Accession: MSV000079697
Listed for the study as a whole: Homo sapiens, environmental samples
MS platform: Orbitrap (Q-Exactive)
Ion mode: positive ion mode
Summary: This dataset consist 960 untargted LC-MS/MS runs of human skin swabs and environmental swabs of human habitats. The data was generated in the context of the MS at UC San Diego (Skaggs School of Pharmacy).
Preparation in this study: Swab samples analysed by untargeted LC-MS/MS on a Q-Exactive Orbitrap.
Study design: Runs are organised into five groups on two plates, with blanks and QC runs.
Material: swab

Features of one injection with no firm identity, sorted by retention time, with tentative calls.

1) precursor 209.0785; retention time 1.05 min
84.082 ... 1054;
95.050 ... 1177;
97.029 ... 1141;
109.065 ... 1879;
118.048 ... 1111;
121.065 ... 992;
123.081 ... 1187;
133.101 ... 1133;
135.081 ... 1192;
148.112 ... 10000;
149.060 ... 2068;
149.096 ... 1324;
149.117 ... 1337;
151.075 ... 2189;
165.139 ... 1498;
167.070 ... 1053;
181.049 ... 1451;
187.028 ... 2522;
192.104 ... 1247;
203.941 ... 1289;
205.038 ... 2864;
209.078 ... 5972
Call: Fragments with one fitting formula: 109.065 C7H9O+, 97.029 C5H5O2+, 95.050 C6H7O+.

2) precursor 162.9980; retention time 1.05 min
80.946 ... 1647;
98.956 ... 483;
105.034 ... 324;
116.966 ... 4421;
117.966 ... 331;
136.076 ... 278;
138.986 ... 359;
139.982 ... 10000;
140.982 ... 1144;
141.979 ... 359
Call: Reads as inorganic or metal-containing ion.

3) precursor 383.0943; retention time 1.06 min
103.040 ... 55;
127.040 ... 84;
140.068 ... 1599;
181.086 ... 57;
185.042 ... 1851 = C6H10NaO5+;
186.048 ... 172;
221.042 ... 1335 = C9H10NaO5+;
222.049 ... 199;
225.113 ... 251 = C12H17O4+;
245.785 ... 55;
383.094 ... 10000 = C15H20NaO10+ precursor
Call: [M+Na]+ of C15H20O10; probably COc1cc(C(=O)OC2OC(CO)C(O)C(O)C2O)cc(O)c1OC or a near isomer.
Possible structures for C15H20O10 [M+Na]+ (probability): Benzoic acid + 1O, 2MeO, O-Hex, COc1cc(C(=O)OC2OC(CO)C(O)C(O)C2O)cc(OC)c1O, p=0.11; Glucosyringic acid, COc1cc(C(=O)O)cc(OC)c1OC1OC(CO)C(O)C(O)C1O, p=0.10; COc1cc(C(=O)OC2OC(CO)C(O)C(O)C2O)cc(O)c1OC, p=0.06; none of these, p=0.73

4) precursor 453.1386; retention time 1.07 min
85.029 ... 247;
123.044 ... 4895 = C7H7O2+;
127.040 ... 229;
139.039 ... 10000 = C7H7O3+;
140.044 ... 697;
140.070 ... 825;
147.046 ... 1267;
151.040 ... 269;
165.054 ... 2023 = C9H9O3+;
169.051 ... 201;
181.052 ... 271;
207.068 ... 521;
273.079 ... 283;
291.086 ... 3174 = C15H15O6+;
292.095 ... 582
Call: [M+H]+ of C21H24O11; a weak lead is Catechin 7-O-glucopyranoside, OCC1OC(Oc2cc(O)c3c(c2)OC(c2ccc(O)c(O)c2)C(O)C3)C(O)C(O)C1O or something close to it. Class: Flavonoids.
Possible structures for C21H24O11 [M+H]+ (probability): Catechin 7-O-glucopyranoside, OCC1OC(Oc2cc(O)c3c(c2)OC(c2ccc(O)c(O)c2)C(O)C3)C(O)C(O)C1O, p=0.50; Catechin-5-O-glucoside, OCC1OC(Oc2cc(O)cc3c2CC(O)C(c2ccc(O)c(O)c2)O3)C(O)C(O)C1O, p=0.17; Catechin 4'-O-glucopyranoside, OCC1OC(Oc2ccc(C3Oc4cc(O)cc(O)c4CC3O)cc2O)C(O)C(O)C1O, p=0.07; Catechin 3'-glucoside, OCC1OC(Oc2cc(C3Oc4cc(O)cc(O)c4CC3O)ccc2O)C(O)C(O)C1O, p=0.05; none of these, p=0.21

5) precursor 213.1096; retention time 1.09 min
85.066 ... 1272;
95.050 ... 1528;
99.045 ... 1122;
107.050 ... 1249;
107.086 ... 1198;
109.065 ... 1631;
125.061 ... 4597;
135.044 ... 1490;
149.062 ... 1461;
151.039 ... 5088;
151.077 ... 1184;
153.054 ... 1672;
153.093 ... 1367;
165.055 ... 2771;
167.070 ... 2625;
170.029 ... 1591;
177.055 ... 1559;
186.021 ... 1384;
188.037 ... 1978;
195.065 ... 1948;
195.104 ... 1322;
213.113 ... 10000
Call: Fragments with one fitting formula: 153.054 C8H9O3+.

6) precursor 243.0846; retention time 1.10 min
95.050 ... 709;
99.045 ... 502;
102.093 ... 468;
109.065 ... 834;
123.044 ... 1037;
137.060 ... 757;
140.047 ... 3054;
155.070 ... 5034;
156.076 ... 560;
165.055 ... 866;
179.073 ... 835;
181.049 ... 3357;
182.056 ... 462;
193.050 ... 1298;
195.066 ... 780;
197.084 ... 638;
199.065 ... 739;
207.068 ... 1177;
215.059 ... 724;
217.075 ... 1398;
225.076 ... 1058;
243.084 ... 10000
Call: Tentative composition C9H16NaO6+. Another ion of the same compound would help confirm this.

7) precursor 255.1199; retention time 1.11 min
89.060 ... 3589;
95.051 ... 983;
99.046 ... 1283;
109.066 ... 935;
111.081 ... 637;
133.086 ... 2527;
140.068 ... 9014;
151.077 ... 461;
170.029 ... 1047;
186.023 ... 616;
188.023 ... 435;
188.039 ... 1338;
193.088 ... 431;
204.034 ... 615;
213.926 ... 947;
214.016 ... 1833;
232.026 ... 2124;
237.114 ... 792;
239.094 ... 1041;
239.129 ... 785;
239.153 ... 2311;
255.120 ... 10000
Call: Fragments with one fitting formula: 133.086 C6H13O3+, 89.060 C4H9O2+. Often a marker: 133.086 (polyethylene glycol unit), 89.060 (polyethylene glycol unit); isomers are possible.

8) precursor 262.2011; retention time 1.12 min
86.097 ... 10000 = C5H12N+;
87.100 ... 647;
146.117 ... 5552 = C7H16NO2+;
147.121 ... 403;
262.201 ... 6724 = C13H28NO4+ precursor
Call: Likely formula C13H27NO4 ([M+H]+, ion C13H28NO4+).

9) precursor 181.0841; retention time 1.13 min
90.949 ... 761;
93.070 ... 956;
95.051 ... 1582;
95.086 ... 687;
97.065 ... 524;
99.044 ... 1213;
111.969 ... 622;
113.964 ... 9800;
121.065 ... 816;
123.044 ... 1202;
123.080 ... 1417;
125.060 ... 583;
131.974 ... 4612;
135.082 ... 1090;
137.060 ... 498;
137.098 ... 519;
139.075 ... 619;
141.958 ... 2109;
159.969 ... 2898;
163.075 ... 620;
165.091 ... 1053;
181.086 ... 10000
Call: Fragments with one fitting formula: 125.060 C7H9O2+, 123.044 C7H7O2+, 99.044 C5H7O2+, 97.065 C6H9O+, 95.086 C7H11+.

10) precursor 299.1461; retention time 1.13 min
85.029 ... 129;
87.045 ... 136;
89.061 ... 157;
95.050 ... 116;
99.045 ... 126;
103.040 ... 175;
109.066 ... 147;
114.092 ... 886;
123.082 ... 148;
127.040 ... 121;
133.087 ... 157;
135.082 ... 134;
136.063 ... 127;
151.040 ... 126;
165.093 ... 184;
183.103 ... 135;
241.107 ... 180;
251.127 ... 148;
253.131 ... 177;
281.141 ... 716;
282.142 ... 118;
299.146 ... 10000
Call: Tentative composition C13H24NaO6+. A better scan would help confirm this.

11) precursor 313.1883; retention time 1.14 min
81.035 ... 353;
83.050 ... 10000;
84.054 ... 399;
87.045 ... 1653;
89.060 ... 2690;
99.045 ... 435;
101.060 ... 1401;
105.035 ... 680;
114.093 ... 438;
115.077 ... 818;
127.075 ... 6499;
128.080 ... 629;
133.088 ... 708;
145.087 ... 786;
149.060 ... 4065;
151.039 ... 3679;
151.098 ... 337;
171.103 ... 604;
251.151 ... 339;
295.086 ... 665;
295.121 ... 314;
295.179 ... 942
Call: Fragments with one fitting formula: 127.075 C7H11O2+, 101.060 C5H9O2+, 89.060 C4H9O2+, 87.045 C4H7O2+, 83.050 C5H7O+. Often a marker: 89.060 (polyethylene glycol unit); isomers are possible.

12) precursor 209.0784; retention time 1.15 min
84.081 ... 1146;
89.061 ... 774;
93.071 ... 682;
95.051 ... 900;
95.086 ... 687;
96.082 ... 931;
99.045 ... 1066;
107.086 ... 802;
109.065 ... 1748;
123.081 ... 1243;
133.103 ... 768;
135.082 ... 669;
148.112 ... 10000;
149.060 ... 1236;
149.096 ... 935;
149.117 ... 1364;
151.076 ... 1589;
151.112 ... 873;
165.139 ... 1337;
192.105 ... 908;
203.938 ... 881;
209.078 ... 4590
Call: Fragments with one fitting formula: 109.065 C7H9O+, 107.086 C8H11+, 95.086 C7H11+.

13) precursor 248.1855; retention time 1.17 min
85.066 ... 2179;
93.071 ... 659 = C7H9+;
99.045 ... 791;
107.087 ... 807;
109.066 ... 1676;
111.082 ... 2347;
123.081 ... 610;
124.089 ... 1537;
136.073 ... 10000;
141.092 ... 616;
155.108 ... 710;
167.107 ... 4978 = C10H15O2+ (loss of C2H11NO2);
181.085 ... 680;
185.117 ... 3430 = C10H17O3+ (loss of C2H9NO);
185.930 ... 703;
186.057 ... 1427;
192.914 ... 659;
195.104 ... 1434;
208.945 ... 735;
218.084 ... 673;
224.929 ... 979;
226.958 ... 1929
Call: Tentative composition C12H26NO4+.

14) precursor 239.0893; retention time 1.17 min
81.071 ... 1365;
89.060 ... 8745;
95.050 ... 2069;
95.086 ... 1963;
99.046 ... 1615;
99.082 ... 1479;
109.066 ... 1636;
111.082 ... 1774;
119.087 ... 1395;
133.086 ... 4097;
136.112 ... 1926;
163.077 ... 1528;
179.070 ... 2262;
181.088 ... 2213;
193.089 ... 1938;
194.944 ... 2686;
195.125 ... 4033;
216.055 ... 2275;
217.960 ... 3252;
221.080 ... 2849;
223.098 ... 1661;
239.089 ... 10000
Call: Tentative composition C10H16NaO5+. A better scan would help confirm this.

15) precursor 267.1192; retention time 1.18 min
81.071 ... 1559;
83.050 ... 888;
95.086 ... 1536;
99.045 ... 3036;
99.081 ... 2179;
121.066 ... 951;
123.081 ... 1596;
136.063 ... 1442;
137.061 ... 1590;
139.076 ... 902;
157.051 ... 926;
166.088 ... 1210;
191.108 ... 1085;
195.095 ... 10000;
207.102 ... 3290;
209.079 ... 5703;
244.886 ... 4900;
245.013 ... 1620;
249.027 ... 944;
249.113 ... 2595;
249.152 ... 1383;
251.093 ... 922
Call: Unassigned.
